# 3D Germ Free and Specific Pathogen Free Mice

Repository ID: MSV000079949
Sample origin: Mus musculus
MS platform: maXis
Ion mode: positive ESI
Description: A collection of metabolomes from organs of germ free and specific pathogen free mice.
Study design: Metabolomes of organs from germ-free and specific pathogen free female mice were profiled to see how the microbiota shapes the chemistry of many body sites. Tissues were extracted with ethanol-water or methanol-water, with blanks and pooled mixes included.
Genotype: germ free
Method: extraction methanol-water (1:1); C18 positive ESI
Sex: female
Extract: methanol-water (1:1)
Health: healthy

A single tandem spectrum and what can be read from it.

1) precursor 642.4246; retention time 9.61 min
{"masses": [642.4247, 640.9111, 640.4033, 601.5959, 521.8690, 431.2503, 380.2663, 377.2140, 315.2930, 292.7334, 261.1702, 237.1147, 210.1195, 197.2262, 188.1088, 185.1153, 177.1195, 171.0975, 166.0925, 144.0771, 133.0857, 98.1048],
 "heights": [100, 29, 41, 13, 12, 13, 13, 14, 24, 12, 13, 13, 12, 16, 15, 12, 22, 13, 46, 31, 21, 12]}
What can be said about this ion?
No annotation.
